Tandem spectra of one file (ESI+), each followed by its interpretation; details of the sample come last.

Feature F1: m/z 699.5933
strong (>30%): 71.086 [C5H11+] 105.001 [C3H5O2S+]
medium (5-30%): 57.071 [C4H9+] 69.070 [C5H9+] 73.029 [C3H5O2+] 77.006 [C2H5OS+] 83.086 [C6H11+] 85.102 [C6H13+] 97.101 [C7H13+] 111.117 [C8H15+] 123.011 [C3H7O3S+] 357.281 [C21H41O2S+] 429.302 699.594 [precursor]
weak (<5%): 58.996 107.016 [C3H7O2S+] 125.132 [C9H17+] 375.291 [C24H39O3+]
Best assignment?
Ion C42H83O5S+, likely [M+H]+ of C42H82O5S; structure open. Likely class: Carboxylic acids and derivatives. Estimated probability 0.88. tR 14.9 min.
Chance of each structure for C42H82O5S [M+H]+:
- octadecyl 3-(3-octadecoxy-3-oxopropyl)sulfinylpropanoate, CCCCCCCCCCCCCCCCCCOC(=O)CCS(=O)CCC(=O)OCCCCCCCCCCCCCCCCCC 0.30
- CC(C)CCCCCCCCCCCCCCCOC(=O)CC[S+]([O-])CCC(=O)OCCCCCCCCCCCCCCCC(C)C (in silico) 0.03
- none of these 0.67

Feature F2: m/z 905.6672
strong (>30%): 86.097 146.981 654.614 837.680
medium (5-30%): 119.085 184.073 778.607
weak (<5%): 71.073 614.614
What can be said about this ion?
By mass alone: 119.085 C9H11+, 86.097 C5H12N+. tR 14.6 min.

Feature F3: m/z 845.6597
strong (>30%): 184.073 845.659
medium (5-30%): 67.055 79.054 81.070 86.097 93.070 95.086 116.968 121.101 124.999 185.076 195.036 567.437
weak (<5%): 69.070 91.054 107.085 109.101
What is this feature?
By mass alone: 121.101 C9H13+, 109.101 C8H13+, 107.085 C8H11+, 95.086 C7H11+, 93.070 C7H9+, 91.054 C7H7+, 86.097 C5H12N+, 81.070 C6H9+, 79.054 C6H7+, 69.070 C5H9+, 67.055 C5H7+. tR 14.9 min.

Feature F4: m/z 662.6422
strong (>30%): 278.284 [C19H36N+]
medium (5-30%): 82.066 [C5H8N+] 266.284 [C18H36N+] 296.294 [C19H38NO+] 644.633 [C43H82NO2+ (H2O lost)]
weak (<5%): 81.070 626.623 [C43H80NO+ (2 H2O lost)]
What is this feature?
Tentatively the lipid Cer 43:2;O2 (C43H83NO3, [M+H]+). Estimated probability 0.53. tR 14.6 min.

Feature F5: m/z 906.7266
strong (>30%): 184.073 [C5H15NO4P+]
medium (5-30%): 86.097 [C5H12N+] 125.000 [C2H6O4P+] 655.618 [C41H84O3P+] 838.683 [C53H93NO4P+ (CH8O3 lost)] 906.727 [precursor]
weak (<5%): 146.981 185.076
Annotation?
Ion C54H101NO7P+, likely [M+H]+ of C54H100NO7P; structure open. Estimated probability 0.84. tR 14.5 min.

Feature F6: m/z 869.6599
strong (>30%): 869.662 [precursor]
medium (5-30%): 67.055 [C5H7+] 81.070 [C6H9+] 93.070 [C7H9+] 95.085 [C7H11+]
weak (<5%): 69.070 [C5H9+] 79.054 [C6H7+] 83.024 83.086 [C6H11+] 91.054 [C7H7+] 107.085 [C8H11+] 109.101 [C8H13+] 113.971 135.116 [C10H15+] 184.073 [C9H12O4+•] 272.150 591.437 [C37H60NaO4+] 846.672 [C55H90O6+•]
Identity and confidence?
Tentative composition C55H90NaO6+. tR 14.8 min.

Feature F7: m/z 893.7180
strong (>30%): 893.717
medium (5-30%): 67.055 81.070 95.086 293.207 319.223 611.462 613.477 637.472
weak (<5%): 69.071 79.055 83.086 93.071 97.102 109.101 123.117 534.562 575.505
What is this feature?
Tentative composition C55H98NaO7+. tR 14.7 min.

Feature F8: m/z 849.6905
strong (>30%): 849.691 [precursor]
medium (5-30%): 67.055 [C5H7+] 69.070 [C5H9+] 81.070 [C6H9+] 83.086 [C6H11+] 93.071 [C7H9+] 95.086 [C7H11+] 121.101 [C9H13+] 573.484 [C35H66NaO4+] 595.466
weak (<5%): 79.055 [C6H7+] 97.101 [C7H13+] 107.085 [C8H11+] 109.101 [C8H13+] 123.116 [C9H15+] 135.116 [C10H15+] 547.470 569.455
Best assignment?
Tentative composition C53H94NaO6+. tR 15.4 min.

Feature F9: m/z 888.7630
strong (>30%): 67.055 [C5H7+] 69.070 [C5H9+] 81.070 [C6H9+] 95.086 [C7H11+] 109.101 [C8H13+] 135.117 [C10H15+] 575.503 [C37H67O4+] 589.481 591.496 [C37H67O5+] 601.515 615.496
medium (5-30%): 71.086 [C5H11+] 79.055 [C6H7+] 83.086 [C6H11+] 93.070 [C7H9+] 121.101 [C9H13+] 123.117 [C9H15+] 184.073 [C9H12O4+•]
Annotation?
Composition C55H102NO7+; not identified further. Likely class: Glycerolipids. Estimated probability 0.92. tR 14.8 min.

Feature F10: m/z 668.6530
strong (>30%): 60.045 [C2H6NO+] 264.268 282.278 [C18H36NO+] 300.289 [C18H38NO2+] 650.643 [C42H84NO3+ (H2O lost)] 668.652 [precursor]
medium (5-30%): 57.070 [C4H9+] 67.055 [C5H7+] 69.070 [C5H9+] 71.086 [C5H11+] 81.070 [C6H9+] 83.086 [C6H11+] 95.086 [C7H11+] 97.101 [C7H13+] 109.101 [C8H13+] 318.300 [C18H40NO3+] 368.388 [C24H50NO+] 632.626
Identity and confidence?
Probably Cer 42:0;O3, C42H85NO4, as [M+H]+. Estimated probability 0.71. tR 14.7 min.

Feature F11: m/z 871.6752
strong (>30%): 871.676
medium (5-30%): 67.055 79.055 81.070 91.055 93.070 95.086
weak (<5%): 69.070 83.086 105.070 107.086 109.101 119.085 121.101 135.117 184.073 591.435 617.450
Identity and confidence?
By mass alone: 135.117 C10H15+, 121.101 C9H13+, 119.085 C9H11+, 109.101 C8H13+, 107.086 C8H11+, 105.070 C8H9+, 95.086 C7H11+, 93.070 C7H9+, 91.055 C7H7+, 83.086 C6H11+, 81.070 C6H9+, 79.055 C6H7+, 69.070 C5H9+, 67.055 C5H7+. tR 15.0 min.

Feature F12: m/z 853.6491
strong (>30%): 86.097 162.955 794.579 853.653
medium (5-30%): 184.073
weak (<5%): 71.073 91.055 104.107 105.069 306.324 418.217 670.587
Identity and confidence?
Losses from the precursor: C3H9N to 794.579. By mass alone: 104.107 C5H14NO+, 86.097 C5H12N+. tR 14.6 min.

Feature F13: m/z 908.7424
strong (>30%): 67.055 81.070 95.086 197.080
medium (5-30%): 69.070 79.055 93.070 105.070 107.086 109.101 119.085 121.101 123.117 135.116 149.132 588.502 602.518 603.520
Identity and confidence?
By mass alone: 135.116 C10H15+, 123.117 C9H15+, 121.101 C9H13+, 119.085 C9H11+, 109.101 C8H13+, 107.086 C8H11+, 105.070 C8H9+, 95.086 C7H11+, 93.070 C7H9+, 81.070 C6H9+, 79.055 C6H7+, 69.070 C5H9+, 67.055 C5H7+. tR 15.2 min.

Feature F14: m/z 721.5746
strong (>30%): 397.274 [C21H42NaO3S+] 721.575 [precursor]
medium (5-30%): 60.045
weak (<5%): 59.061 102.879 218.274 291.009 308.295 373.758 494.756
Which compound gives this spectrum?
Ion C42H82NaO5S+, likely [M+Na]+ of C42H82O5S; structure open. This ion alone may not settle the call. Estimated probability 0.82. tR 14.9 min.

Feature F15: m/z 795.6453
strong (>30%): 795.646 [precursor]
medium (5-30%): 67.055 [C5H7+] 69.070 [C5H9+] 81.070 [C6H9+] 95.086 [C7H11+] 109.101 [C8H13+] 493.427 [C31H57O4+]
weak (<5%): 57.070 [C4H9+] 71.086 [C5H11+] 83.086 [C6H11+] 93.070 [C7H9+] 97.102 [C7H13+] 121.101 [C9H13+] 135.117 [C10H15+] 184.073 [C9H12O4+•] 310.312 311.315 515.409
Annotation?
Tentative composition C49H88NaO6+. Estimated probability 0.65. tR 15.1 min.

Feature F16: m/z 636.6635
strong (>30%): 268.299 [C18H38N+] 636.665 [precursor]
medium (5-30%): 69.070 [C5H9+] 286.309 368.388 [C24H50NO+] 618.654 [C42H84NO+ (H2O lost)]
weak (<5%): 55.055 57.070 71.086 [C5H11+] 83.086 [C6H11+] 97.101 111.116 282.314
Which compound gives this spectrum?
[M+H]+ of C42H85NO2; a weak lead is N-[(2S,3R)-3-hydroxyoctadecan-2-yl]tetracosanamide, CCCCCCCCCCCCCCCCCCCCCCCC(=O)NC(C)C(O)CCCCCCCCCCCCCCC or something close to it. Estimated probability 0.59. tR 15.2 min.
Chance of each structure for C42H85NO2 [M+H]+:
- N-[(2S,3R)-3-hydroxyoctadecan-2-yl]tetracosanamide, CCCCCCCCCCCCCCCCCCCCCCCC(=O)NC(C)C(O)CCCCCCCCCCCCCCC 0.59
- N-(1-hydroxyoctadecan-2-yl)tetracosanamide, CCCCCCCCCCCCCCCCCCCCCCCC(=O)NC(CO)CCCCCCCCCCCCCCCC 0.08
- none of these 0.33

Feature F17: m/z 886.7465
strong (>30%): 575.502 [C37H67O4+]
medium (5-30%): 67.055 [C5H7+] 69.070 [C5H9+] 81.070 [C6H9+] 83.086 [C6H11+] 93.070 [C7H9+] 95.086 [C7H11+] 109.101 [C8H13+] 121.101 [C9H13+] 135.117 [C10H15+]
weak (<5%): 71.086 79.055 [C6H7+] 85.102 91.055 97.101 [C7H13+] 107.086 123.117 [C9H15+] 573.487
Annotation?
Ion C55H100NO7+, likely [M+NH4]+ of C55H96O7; structure open. Likely class: Glycerolipids. Estimated probability 0.97. tR 15.2 min.

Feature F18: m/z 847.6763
strong (>30%): 847.677 [precursor]
medium (5-30%): 67.055 [C5H7+] 81.070 [C6H9+] 93.070 [C7H9+] 95.086 [C7H11+]
weak (<5%): 69.070 [C5H9+] 79.055 [C6H7+] 83.086 [C6H11+] 91.054 [C7H7+] 97.102 [C7H13+] 107.085 [C8H11+] 109.101 [C8H13+] 121.101 [C9H13+] 123.117 [C9H15+] 135.117 [C10H15+] 545.453 [C33H62NaO4+] 547.472 567.436
Identity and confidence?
Tentative composition C53H92NaO6+. tR 15.2 min.

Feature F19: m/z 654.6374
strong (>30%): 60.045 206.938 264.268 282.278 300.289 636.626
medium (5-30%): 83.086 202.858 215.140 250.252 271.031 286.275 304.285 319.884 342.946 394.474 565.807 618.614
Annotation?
Composition C41H84NO4+; not identified further. tR 14.6 min.

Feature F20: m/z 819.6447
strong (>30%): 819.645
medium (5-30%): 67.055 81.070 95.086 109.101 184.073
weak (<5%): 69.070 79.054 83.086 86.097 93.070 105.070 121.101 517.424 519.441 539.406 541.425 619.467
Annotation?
By mass alone: 121.101 C9H13+, 109.101 C8H13+, 105.070 C8H9+, 95.086 C7H11+, 93.070 C7H9+, 86.097 C5H12N+, 83.086 C6H11+, 81.070 C6H9+, 79.054 C6H7+, 69.070 C5H9+, 67.055 C5H7+. tR 14.8 min.

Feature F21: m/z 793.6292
strong (>30%): 793.630 [precursor]
medium (5-30%): 67.055 [C5H7+] 81.070 [C6H9+] 95.086 [C7H11+]
weak (<5%): 69.070 [C5H9+] 79.054 [C6H7+] 83.086 [C6H11+] 93.070 [C7H9+] 107.086 [C8H11+] 109.101 [C8H13+] 119.085 [C9H11+] 121.101 [C9H13+] 123.117 [C9H15+] 303.329 513.391 [C31H54NaO4+] 522.315 729.427 783.709
Annotation?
Ion C49H86NaO6+, likely [M+Na]+ of C49H86O6; structure open. Estimated probability 0.81. tR 14.8 min.

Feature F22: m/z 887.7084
strong (>30%): 887.709 [precursor]
medium (5-30%): 67.055 [C5H7+] 69.070 [C5H9+] 79.055 [C6H7+] 81.070 [C6H9+] 83.086 [C6H11+] 93.070 [C7H9+] 95.086 [C7H11+] 109.101 [C8H13+] 121.101 [C9H13+] 184.073 [C9H12O4+•] 577.516 [C35H70NaO4+] 578.522
weak (<5%): 97.101 [C7H13+] 107.086 [C8H11+] 135.117 [C10H15+] 600.507 607.474 [C40H63O4+]
What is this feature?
Tentative composition C56H96NaO6+. tR 15.4 min.

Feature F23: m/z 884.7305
strong (>30%): 573.486 [C37H65O4+]
medium (5-30%): 67.055 [C5H7+] 69.071 [C5H9+] 79.054 [C6H7+] 81.070 [C6H9+] 83.086 [C6H11+] 93.070 [C7H9+] 95.086 [C7H11+] 107.085 [C8H11+] 109.101 [C8H13+] 121.101 [C9H13+] 123.116 [C9H15+] 135.117 [C10H15+] 184.073 575.501
weak (<5%): 91.054 97.101 133.101
Annotation?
Tentative composition C55H98NO7+. tR 14.9 min.

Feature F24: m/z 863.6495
strong (>30%): 197.080 [C10H13O4+] 863.654 [precursor]
medium (5-30%): 81.070 [C6H9+] 95.086 [C7H11+] 109.102 [C8H13+]
weak (<5%): 67.055 [C5H7+] 107.085 [C8H11+] 119.085 121.102 [C9H13+] 123.117 [C9H15+] 135.117 [C10H15+] 149.132 [C11H17+] 151.075 237.112 [C13H17O4+] 395.004 516.421 710.983 753.571
Identity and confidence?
Tentative composition C53H92KO6+. tR 15.2 min.

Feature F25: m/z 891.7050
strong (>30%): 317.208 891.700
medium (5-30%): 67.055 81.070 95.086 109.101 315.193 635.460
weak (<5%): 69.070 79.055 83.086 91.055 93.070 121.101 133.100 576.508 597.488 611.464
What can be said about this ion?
By mass alone: 109.101 C8H13+, 95.086 C7H11+, 81.070 C6H9+, 67.055 C5H7+. tR 15.3 min.

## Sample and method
Organism: Homo sapiens
Instrument: Q-Exactive HF
Treatment: after mindfulness training
Time: after training
Data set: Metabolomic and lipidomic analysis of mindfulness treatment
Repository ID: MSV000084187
